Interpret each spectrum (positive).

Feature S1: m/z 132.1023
strong (>30%): 86.0959 [C5H12N+]
medium (5-30%): 56.0510 55.0536 [C4H7+] 69.0687 87.1002 87.1068 118.9950
Tentatively Leucine, CC(C)CC(N)C(=O)O or a related isomer (C6H13NO2, [M+H]+). Class: Carboxylic acids and derivatives. This scan alone may not settle the call. RT = 828 s.
Ranked candidates for C6H13NO2 [M+H]+: Leucine, CC(C)CC(N)C(=O)O 0.63 | Isoleucine, CCC(C)C(N)C(=O)O 0.03 | something else 0.34

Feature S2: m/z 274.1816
strong (>30%): 274.1817 [C17H24NO2+ precursor]
medium (5-30%): 186.0921 [C12H12NO+] 172.0755 [C11H10NO+] 159.0670 [C10H9NO+•] 145.0521 [C9H7NO+•] 158.0609 [C10H8NO+] 144.0451 [C9H6NO+] 162.0551 [C9H8NO2+] 228.1362 69.0687 143.0719 104.0584 174.0816 247.0988
C17H24NO2+; most likely C17H23NO2 as [M+H]+. No structure assigned. This scan alone may not settle the call. RT = 829 s.
Ranked candidates for C17H23NO2 [M+H]+: 2-(8-hydroxyoctyl)-1H-quinolin-4-one, O=c1cc(CCCCCCCCO)[nH]c2ccccc12 0.16 | 2-heptyl-1-methoxy-4(1H)-quinolinone, CCCCCCCc1cc(=O)c2ccccc2n1OC 0.08 | something else 0.76

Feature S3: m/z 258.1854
strong (>30%): 258.1860 [C17H24NO+ precursor] 159.0680 [C10H9NO+•] 172.0759 [C11H10NO+]
medium (5-30%): 120.0442 [C7H6NO+] 130.0648 [C9H8N+]
weak (<5%): 158.0603 [C10H8NO+] 144.0453 [C9H6NO+] 160.0728 145.0529 [C9H7NO+•] 185.0789 173.0815 198.9312 216.9315 129.0635
Tentatively 2-n-octyl-4-hydroxyquinoline, CCCCCCCCc1cc(=O)c2ccccc2[nH]1 (C17H23NO, [M+H]+). Class: Quinolines and derivatives. RT = 829 s.
Ranked candidates for C17H23NO [M+H]+: 2-n-octyl-4-hydroxyquinoline, CCCCCCCCc1cc(=O)c2ccccc2[nH]1 0.66 | 2-(6-methylheptyl)-1H-quinolin-4-one, CC(C)CCCCCc1cc(=O)c2ccccc2[nH]1 0.03 | something else 0.31

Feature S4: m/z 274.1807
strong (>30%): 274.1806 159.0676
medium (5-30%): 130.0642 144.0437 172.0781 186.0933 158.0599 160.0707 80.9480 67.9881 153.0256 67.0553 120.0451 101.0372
C17H24NO2+; most likely C17H23NO2 as [M+H]+. No structure assigned. RT = 829 s

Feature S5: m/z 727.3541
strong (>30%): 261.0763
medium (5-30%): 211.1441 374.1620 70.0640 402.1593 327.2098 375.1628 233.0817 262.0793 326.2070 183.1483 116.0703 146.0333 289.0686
Fragments with one fitting formula: 116.0703 C5H10NO2+. RT = 830 s

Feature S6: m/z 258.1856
strong (>30%): 258.1857 [C17H24NO+ precursor]
medium (5-30%): 159.0679 [C10H9NO+•] 172.0764 [C11H10NO+] 130.0651 [C9H8N+]
weak (<5%): 185.0802 120.0444 [C7H6NO+] 160.0717 184.0753 186.0856 173.0789 68.0121 214.1217 131.0690 144.0840
Tentatively 2-n-octyl-4-hydroxyquinoline, CCCCCCCCc1cc(=O)c2ccccc2[nH]1 (C17H23NO, [M+H]+). Class: Quinolines and derivatives. RT = 830 s.
Ranked candidates for C17H23NO [M+H]+: 2-n-octyl-4-hydroxyquinoline, CCCCCCCCc1cc(=O)c2ccccc2[nH]1 0.59 | 2-(6-methylheptyl)-1H-quinolin-4-one, CC(C)CCCCCc1cc(=O)c2ccccc2[nH]1 0.05 | 2-(4-methylheptyl)-1H-quinolin-4-one, CCCC(C)CCCc1cc(=O)c2ccccc2[nH]1 0.04 | something else 0.32

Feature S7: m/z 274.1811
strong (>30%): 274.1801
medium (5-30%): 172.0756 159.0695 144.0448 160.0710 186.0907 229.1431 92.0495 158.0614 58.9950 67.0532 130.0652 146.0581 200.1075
C17H24NO2+; most likely C17H23NO2 as [M+H]+. No structure assigned. RT = 830 s

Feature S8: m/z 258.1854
strong (>30%): 258.1862 [C17H24NO+ precursor] 159.0681 [C10H9NO+•] 172.0758 [C11H10NO+]
medium (5-30%): 130.0659 [C9H8N+] 185.0786 120.0445 [C7H6NO+] 160.0714
weak (<5%): 145.0516 158.0610 [C10H8NO+] 186.0878 131.0715 173.0810 154.0683 68.0135 [C3H2NO+]
Tentatively 2-n-octyl-4-hydroxyquinoline, CCCCCCCCc1cc(=O)c2ccccc2[nH]1 (C17H23NO, [M+H]+). Class: Quinolines and derivatives. RT = 830 s.
Ranked candidates for C17H23NO [M+H]+: 2-n-octyl-4-hydroxyquinoline, CCCCCCCCc1cc(=O)c2ccccc2[nH]1 0.67 | 2-(6-methylheptyl)-1H-quinolin-4-one, CC(C)CCCCCc1cc(=O)c2ccccc2[nH]1 0.03 | something else 0.30

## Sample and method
Organism: Pseudomonas aeruginosa
MS platform: timsTOF Pro
This injection: time: grown to OD600 about 2; strain: isolate CH2690; extract: methanol; material: bacterial cell pellet; medium: LB medium; method: reversed-phase C18 LC-MS, ESI positive, timsTOF Pro
Project: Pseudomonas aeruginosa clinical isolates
